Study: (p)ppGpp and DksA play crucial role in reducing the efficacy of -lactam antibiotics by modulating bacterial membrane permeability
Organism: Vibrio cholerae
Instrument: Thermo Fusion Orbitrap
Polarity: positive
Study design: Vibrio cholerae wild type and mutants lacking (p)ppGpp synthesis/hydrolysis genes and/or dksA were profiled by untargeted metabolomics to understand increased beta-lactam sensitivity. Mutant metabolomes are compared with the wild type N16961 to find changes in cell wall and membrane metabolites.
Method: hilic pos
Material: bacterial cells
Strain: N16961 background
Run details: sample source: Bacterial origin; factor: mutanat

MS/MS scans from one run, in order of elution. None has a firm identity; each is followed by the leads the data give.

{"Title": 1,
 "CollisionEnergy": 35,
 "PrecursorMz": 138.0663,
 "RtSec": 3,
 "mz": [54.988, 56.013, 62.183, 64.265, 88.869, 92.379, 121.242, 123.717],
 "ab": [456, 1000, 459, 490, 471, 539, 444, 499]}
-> Composition C6H8N3O+; not identified further. Much of the strong signal is not assigned to this ion.

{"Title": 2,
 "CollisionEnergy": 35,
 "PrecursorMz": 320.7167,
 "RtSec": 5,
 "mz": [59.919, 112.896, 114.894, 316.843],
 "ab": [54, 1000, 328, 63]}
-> Likely inorganic or metal-containing ion. This scan alone may not settle the call. (p = 0.78)

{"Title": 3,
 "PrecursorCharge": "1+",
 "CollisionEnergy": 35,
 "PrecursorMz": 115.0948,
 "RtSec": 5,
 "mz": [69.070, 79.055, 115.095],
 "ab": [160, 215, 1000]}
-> Composition C6H12NO+; not identified further. The selected precursor is its M+1 isotope peak. (p = 0.98) The spectrum may be mixed.
